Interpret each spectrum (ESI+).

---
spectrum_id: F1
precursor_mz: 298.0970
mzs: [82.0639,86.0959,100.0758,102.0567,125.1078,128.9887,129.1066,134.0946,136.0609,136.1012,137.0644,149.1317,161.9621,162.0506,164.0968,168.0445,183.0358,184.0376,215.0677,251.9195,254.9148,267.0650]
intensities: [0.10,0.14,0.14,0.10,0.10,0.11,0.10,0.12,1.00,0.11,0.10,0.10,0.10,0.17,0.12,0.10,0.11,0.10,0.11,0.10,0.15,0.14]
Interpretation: Tentatively 5'-methylthioadenosine, CSCC1OC(n2cnc3c(N)ncnc32)C(O)C1O (C11H15N5O3S, [M+H]+). Class: 5'-deoxyribonucleosides. Confidence 0.58. tR 1.1 min.
Peak formulas, by exact mass: 86.0959 C5H12N+ | 100.0758 C5H10NO+ | 125.1078 C7H13N2+ | 128.9887 C4H3NO2S+• | 136.0609 C5H6N5+ | 168.0445 C3H10N3O3S+ | 215.0677 C11H9N3O2+•
Chance of each structure for C11H15N5O3S [M+H]+: 0.58 5'-methylthioadenosine, CSCC1OC(n2cnc3c(N)ncnc32)C(O)C1O | 0.42 other

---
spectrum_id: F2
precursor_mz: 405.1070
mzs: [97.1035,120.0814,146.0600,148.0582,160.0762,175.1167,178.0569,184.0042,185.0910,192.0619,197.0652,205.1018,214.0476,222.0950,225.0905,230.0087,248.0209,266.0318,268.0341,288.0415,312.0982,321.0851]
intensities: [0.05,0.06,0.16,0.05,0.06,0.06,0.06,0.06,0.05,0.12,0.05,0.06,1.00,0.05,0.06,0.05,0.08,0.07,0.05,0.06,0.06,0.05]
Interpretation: Likely (2-oxo-2,3-dihydro-1H-indol-3-yl)acetic acid, O=C(O)CC1C(O)=Nc2ccccc21 (C10H9NO3, [2M+Na]+). Class: Indoles and derivatives. This ion alone may not settle the call. Confidence 0.78. tR 2.5 min.
Peak formulas, by exact mass: 120.0814 C8H10N+ | 146.0600 C9H8NO+ (piece *CC1C(O)=Nc2ccccc21) | 160.0762 C10H10NO+ | 185.0910 C8H13N2O3+ | 205.1018 C16H13+ | 214.0476 C10H9NNaO3+ | 225.0905 C15H13O2+ | 312.0982 C19H15NNaO2+ loss of CH3NO4 | 321.0851 C16H14N2NaO4+ loss of C4H4O2

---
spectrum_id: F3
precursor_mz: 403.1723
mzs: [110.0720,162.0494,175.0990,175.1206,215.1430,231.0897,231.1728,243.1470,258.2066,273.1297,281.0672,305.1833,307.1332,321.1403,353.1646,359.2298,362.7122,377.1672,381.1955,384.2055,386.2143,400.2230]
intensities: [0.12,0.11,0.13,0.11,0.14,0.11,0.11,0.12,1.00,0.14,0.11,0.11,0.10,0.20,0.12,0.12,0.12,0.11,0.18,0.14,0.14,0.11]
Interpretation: Tentative composition C20H28NaO7+. This ion alone may not settle the call. Some main peaks are unassigned, so the spectrum may be mixed. tR 3.0 min.

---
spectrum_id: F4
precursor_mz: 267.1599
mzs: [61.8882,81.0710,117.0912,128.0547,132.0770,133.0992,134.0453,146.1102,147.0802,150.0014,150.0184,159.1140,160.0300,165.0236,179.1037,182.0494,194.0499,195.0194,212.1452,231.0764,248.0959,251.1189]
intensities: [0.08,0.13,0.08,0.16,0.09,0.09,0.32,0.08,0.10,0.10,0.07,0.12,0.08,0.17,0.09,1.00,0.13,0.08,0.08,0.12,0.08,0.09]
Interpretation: Low-mass fragments fit 117.0912 C6H13O2+. No confident formula. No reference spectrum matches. tR 3.3 min.

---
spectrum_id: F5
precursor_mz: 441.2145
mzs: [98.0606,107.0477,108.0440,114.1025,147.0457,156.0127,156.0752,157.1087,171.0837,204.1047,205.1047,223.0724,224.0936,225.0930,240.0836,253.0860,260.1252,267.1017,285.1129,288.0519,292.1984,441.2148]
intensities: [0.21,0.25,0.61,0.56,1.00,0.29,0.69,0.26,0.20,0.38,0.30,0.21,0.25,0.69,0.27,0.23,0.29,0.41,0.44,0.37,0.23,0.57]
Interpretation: Low-mass fragments fit 114.1025 C5H12N3+, 98.0606 C5H8NO+. No confident formula. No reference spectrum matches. tR 3.4 min.

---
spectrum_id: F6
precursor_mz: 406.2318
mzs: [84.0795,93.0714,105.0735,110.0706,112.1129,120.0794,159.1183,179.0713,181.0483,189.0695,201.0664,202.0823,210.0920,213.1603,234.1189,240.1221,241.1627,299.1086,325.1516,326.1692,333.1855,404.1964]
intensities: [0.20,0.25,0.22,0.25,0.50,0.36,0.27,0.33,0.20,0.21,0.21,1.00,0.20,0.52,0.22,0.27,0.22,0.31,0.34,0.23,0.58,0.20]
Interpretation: Low-mass fragments fit 110.0706 C5H8N3+. Commonly read as 110.0706 (histidine immonium), though other structures fit. No confident formula. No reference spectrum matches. tR 3.6 min.

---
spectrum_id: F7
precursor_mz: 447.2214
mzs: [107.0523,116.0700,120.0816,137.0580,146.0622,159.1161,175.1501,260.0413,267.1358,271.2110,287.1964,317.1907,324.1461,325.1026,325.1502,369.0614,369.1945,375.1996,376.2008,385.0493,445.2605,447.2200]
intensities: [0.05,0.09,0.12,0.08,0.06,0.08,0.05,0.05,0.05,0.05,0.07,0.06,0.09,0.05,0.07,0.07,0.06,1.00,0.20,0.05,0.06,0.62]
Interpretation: Low-mass fragments fit 159.1161 C12H15+, 116.0700 C5H10NO2+. No confident formula. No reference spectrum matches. tR 4.2 min.

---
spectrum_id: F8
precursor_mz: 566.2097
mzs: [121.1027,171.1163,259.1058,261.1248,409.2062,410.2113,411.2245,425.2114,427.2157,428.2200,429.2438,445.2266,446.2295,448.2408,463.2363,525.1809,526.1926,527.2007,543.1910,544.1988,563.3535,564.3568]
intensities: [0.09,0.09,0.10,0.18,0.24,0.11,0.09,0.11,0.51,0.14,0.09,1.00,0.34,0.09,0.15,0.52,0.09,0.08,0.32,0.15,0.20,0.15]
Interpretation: Low-mass fragments fit 171.1163 C13H15+. No confident formula. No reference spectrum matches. tR 4.4 min.

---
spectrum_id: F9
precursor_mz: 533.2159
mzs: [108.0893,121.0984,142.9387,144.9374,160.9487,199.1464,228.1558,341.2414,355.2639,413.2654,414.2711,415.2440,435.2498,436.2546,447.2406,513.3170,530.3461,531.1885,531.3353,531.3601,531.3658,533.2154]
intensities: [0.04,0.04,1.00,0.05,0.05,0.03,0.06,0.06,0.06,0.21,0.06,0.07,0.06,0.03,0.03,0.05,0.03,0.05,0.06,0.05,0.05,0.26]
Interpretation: Tentative composition C26H42ClO5S2+. Confidence 0.56. tR 4.7 min.
Peak formulas, by exact mass: 142.9387 C2H4ClOS2+ | 160.9487 C2H6ClO2S2+ | 355.2639 C24H35O2+ | 413.2654 C24H42ClOS+ | 415.2440 C23H40ClO2S+ | 435.2498 C26H40ClOS+ loss of H2O4S | 533.2154 C26H42ClO5S2+ (precursor)

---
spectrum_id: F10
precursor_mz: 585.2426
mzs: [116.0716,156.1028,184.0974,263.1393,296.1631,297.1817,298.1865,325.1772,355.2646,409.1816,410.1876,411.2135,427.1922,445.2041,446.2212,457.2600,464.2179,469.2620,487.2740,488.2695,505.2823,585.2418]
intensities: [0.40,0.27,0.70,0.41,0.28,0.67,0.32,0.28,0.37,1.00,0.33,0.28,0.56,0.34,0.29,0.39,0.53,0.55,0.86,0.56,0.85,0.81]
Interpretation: No confident formula. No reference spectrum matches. tR 4.8 min.

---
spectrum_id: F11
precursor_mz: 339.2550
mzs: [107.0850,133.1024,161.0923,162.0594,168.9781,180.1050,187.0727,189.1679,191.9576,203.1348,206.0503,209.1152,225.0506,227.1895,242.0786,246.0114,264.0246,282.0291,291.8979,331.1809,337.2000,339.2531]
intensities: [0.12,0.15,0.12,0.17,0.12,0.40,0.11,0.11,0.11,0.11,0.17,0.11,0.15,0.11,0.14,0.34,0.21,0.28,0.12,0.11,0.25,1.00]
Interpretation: Tentative composition C20H35O4+. This scan alone may not settle the call. Some main peaks are unassigned, so the spectrum may be mixed. tR 5.5 min.

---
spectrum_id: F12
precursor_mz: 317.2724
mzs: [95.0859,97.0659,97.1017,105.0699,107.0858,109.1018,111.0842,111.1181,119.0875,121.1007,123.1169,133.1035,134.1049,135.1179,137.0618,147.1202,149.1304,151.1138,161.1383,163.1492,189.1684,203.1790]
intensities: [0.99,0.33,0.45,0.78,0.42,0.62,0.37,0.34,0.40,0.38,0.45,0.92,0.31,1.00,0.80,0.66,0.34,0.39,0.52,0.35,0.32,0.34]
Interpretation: Low-mass fragments fit 109.1018 C8H13+, 107.0858 C8H11+, 105.0699 C8H9+, 97.1017 C7H13+, 95.0859 C7H11+. No confident formula. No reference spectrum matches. tR 5.5 min.

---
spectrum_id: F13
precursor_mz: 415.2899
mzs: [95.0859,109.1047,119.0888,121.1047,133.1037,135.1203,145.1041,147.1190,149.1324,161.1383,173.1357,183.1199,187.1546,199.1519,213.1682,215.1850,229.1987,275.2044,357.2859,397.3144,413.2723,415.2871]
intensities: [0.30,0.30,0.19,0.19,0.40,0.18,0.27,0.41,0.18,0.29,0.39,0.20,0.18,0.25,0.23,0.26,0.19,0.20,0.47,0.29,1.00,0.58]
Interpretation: Low-mass fragments fit 149.1324 C11H17+, 95.0859 C7H11+. No confident formula. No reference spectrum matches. tR 5.6 min.

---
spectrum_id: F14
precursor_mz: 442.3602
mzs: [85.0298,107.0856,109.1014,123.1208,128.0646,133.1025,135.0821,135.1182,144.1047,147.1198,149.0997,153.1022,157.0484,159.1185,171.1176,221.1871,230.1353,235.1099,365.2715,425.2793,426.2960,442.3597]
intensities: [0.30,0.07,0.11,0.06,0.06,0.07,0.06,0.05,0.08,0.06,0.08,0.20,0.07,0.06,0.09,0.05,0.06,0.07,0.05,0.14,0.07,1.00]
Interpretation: Low-mass fragments fit 153.1022 C8H13N2O+, 109.1014 C8H13+, 107.0856 C8H11+. No confident formula. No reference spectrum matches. tR 5.6 min.

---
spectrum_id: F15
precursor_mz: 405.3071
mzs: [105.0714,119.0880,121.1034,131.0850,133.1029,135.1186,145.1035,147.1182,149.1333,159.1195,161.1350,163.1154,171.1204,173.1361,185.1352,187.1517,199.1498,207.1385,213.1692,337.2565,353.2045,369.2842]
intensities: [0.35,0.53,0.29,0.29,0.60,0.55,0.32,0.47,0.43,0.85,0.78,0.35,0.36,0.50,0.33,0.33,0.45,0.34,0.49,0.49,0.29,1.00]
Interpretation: Neutral losses: 2 H2O to 369.2842. Low-mass fragments fit 131.0850 C10H11+. No confident formula. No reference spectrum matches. tR 5.6 min.

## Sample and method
Organism or sample type: Mus musculus
Instrument: maXis
Sample: treatment stage: Pre-treatment; material: feces; method: C18 reverse phase, positive ESI LC-MS/MS; time: d2 before treamtent; treatment: drinking water only (control)
Keywords: Metabolomics
